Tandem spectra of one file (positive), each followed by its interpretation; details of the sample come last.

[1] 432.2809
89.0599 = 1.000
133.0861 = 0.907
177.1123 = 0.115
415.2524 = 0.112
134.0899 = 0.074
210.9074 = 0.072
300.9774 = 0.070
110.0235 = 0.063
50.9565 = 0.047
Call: [M+NH4]+ of C18H38O10, probably Nonaethylene glycol, OCCOCCOCCOCCOCCOCCOCCOCCOCCO. Class: Organooxygen compounds. It comes off at 2.1 min.
Structure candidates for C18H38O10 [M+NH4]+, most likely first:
- Nonaethylene glycol, OCCOCCOCCOCCOCCOCCOCCOCCOCCO 86%
- none of these 14%
Peak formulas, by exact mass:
- 415.2524: C18H39O10+
- 177.1123: C8H17O4+
- 133.0861: C6H13O3+
- 89.0599: C4H9O2+

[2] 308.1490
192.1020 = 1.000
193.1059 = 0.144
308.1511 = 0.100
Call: Candidate ion formulas, none certain: C16H22NO5+, score 0.59. It comes off at 2.1 min.

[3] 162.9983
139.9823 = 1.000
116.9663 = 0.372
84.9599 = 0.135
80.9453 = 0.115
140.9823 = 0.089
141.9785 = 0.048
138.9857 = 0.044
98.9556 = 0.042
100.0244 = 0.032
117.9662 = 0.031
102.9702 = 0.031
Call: Likely inorganic or metal-containing ion. It comes off at 2.1 min.

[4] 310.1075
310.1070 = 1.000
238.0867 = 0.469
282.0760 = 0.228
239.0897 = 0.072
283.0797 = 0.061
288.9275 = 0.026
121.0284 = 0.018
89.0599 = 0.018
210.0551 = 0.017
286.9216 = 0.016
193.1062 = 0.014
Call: Tentative composition C18H16NO4+. It comes off at 2.1 min.
Peak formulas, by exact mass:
- 310.1070: C18H16NO4+ precursor
- 282.0760: C16H12NO4+
- 238.0867: C15H12NO2+

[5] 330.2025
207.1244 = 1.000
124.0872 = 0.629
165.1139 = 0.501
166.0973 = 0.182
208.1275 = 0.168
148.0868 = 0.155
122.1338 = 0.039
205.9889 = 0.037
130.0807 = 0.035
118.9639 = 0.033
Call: Small ions: 166.0973 C8H12N3O+. It comes off at 2.1 min.

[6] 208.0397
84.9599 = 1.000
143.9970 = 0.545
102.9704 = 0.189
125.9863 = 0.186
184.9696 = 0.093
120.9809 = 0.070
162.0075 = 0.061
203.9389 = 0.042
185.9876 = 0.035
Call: Reads as calcium adduct ion (CaC7H10N3O2+). A better scan would help confirm this. It comes off at 2.1 min.

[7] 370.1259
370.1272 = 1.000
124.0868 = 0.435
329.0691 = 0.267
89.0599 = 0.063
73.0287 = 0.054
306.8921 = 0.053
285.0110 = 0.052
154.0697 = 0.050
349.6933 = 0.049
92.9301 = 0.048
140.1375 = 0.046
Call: Small ions: 124.0868 C6H10N3+, 89.0599 C4H9O2+, 73.0287 C3H5O2+. It comes off at 2.1 min.

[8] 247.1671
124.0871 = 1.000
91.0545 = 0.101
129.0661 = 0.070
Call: Tentative composition C12H19N6+. The call may need more than this one scan. It comes off at 2.1 min.
Peak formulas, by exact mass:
- 124.0871: C6H10N3+
- 91.0545: C7H7+

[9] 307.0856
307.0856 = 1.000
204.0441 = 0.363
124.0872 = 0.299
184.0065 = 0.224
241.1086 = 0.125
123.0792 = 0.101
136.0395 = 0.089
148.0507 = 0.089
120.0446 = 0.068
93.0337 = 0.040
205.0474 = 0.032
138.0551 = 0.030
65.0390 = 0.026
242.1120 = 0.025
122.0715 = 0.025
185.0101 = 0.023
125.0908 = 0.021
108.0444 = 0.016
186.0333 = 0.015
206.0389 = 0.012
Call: [M+H]+ of C13H14N4O3S, probably Cc1cc(C)nc(NS(=O)(=O)c2ccc(NC=O)cc2)n1. Class: Benzene and substituted derivatives. It comes off at 2.2 min.
Structure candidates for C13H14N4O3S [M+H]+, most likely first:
- Cc1cc(C)nc(NS(=O)(=O)c2ccc(NC=O)cc2)n1 73%
- none of these 27%
Peak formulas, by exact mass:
- 307.0856: C13H15N4O3S+ precursor
- 241.1086: C13H13N4O+
- 204.0441: C6H10N3O3S+
- 186.0333: C6H8N3O2S+
- 184.0065: C7H6NO3S+
- 148.0507: C7H6N3O+
- 138.0551: C7H8NO2+
- 136.0395: C7H6NO2+
- 124.0872: C6H10N3+
- 123.0792: C6H9N3+•
- 122.0715: C6H8N3+
- 120.0446: C7H6NO+
- 108.0444: C6H6NO+
- 93.0337: C6H5O+
- 65.0390: C5H5+

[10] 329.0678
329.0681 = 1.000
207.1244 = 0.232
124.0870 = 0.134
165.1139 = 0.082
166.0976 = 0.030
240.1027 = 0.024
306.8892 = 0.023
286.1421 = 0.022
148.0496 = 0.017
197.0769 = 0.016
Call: Composition C13H14N4NaO3S+; not identified further. Another ion of the same compound would help confirm this. It comes off at 2.2 min.

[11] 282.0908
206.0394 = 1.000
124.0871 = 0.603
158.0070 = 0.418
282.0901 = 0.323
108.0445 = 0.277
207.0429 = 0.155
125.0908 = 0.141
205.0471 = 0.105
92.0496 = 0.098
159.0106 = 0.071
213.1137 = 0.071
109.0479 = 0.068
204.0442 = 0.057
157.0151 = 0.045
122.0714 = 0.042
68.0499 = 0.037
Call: Candidate ion formulas, none certain: C12H16N3O3S+, score 0.53. Top candidate: [M+H]+ of C12H15N3O3S. Under C12H16N3O3S+: peaks explained: 206.0394 C9H8N3OS+, 204.0442 C6H10N3O3S+, 124.0871 C6H10N3+, 122.0714 C6H8N3+, 108.0445 C6H6NO+, 92.0496 C6H6N+. It comes off at 2.3 min.

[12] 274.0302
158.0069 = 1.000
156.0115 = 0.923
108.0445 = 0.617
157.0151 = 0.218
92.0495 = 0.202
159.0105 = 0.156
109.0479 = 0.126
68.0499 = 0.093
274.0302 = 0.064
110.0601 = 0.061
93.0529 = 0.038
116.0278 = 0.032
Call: Candidate ion formulas, none certain: C11H13ClNO3S+, score 0.08. Small ions: 68.0499 C4H6N+. It comes off at 2.3 min.

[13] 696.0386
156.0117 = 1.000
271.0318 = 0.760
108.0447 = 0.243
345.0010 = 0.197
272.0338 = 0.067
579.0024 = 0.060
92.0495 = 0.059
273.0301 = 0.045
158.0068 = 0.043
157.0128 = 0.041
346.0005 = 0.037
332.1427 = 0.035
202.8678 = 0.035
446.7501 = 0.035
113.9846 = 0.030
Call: Small ions: 108.0447 C6H6NO+, 92.0495 C6H6N+. It comes off at 2.3 min.

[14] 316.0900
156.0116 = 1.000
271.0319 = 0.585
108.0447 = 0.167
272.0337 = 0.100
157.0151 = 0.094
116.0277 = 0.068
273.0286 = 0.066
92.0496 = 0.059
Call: Candidate ion formulas, none certain: C13H13F3N3O3+, score 0.20. Neutral losses: C2H7N to 271.0319. Small ions: 108.0447 C6H6NO+, 92.0496 C6H6N+. It comes off at 2.3 min.

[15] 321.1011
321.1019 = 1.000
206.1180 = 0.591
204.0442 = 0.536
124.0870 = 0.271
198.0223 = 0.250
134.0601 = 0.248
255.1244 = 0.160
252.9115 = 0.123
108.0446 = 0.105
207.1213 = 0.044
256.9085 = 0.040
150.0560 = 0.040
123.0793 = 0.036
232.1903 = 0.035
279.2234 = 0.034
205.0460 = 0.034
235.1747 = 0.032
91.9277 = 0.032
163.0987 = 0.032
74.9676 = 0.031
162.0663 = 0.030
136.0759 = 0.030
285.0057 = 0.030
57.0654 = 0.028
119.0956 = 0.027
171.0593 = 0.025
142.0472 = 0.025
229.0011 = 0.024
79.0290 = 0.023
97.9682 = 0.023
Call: Tentatively N4-Acetylsulfamethazine, CC(=O)Nc1ccc(S(=O)(=O)Nc2nc(C)cc(C)n2)cc1 (C14H16N4O3S, [M+H]+). Class: Benzene and substituted derivatives. It comes off at 2.3 min.
Structure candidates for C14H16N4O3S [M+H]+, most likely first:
- N4-Acetylsulfamethazine, CC(=O)Nc1ccc(S(=O)(=O)Nc2nc(C)cc(C)n2)cc1 70%
- CC(=O)Nc1ccc(S(=O)(=O)Nc2cc(C)nc(C)n2)cc1 7%
- none of these 23%
Peak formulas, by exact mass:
- 321.1019: C14H17N4O3S+ precursor
- 255.1244: C14H15N4O+
- 206.1180: C12H16NO2+
- 204.0442: C6H10N3O3S+
- 198.0223: C8H8NO3S+
- 171.0593: C7H11N2OS+
- 163.0987: C8H11N4+
- 162.0663: C8H8N3O+
- 150.0560: C8H8NO2+
- 136.0759: C8H10NO+
- 134.0601: C8H8NO+
- 124.0870: C6H10N3+
- 108.0446: C6H6NO+

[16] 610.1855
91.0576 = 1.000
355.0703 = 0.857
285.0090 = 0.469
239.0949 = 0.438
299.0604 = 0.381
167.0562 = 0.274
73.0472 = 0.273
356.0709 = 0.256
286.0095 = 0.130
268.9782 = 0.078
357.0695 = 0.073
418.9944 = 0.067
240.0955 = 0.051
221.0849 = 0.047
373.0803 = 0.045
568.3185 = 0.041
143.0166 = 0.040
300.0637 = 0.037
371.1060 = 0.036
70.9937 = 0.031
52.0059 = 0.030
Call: Likely siloxane background ion. It comes off at 2.4 min.

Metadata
MS platform: Q Exactive
Study design: Metabolic profiling of a molecule named 94NPD1 related to kulomo, from the sea hare-like mollusc Philinopsis speciosa. The run set holds one sample together with blanks and a standard mix.
Preparation in this study: C18 reversed-phase UHPLC, Thermo Q Exactive, positive mode LC-MS/MS.
Run type: standard
Material: standard mix
Method: C18 RP UHPLC, positive LC-MS/MS, Q Exactive
Data set: Kulomo-related molecule 94NPD1
Tags: kulomo, metabolite
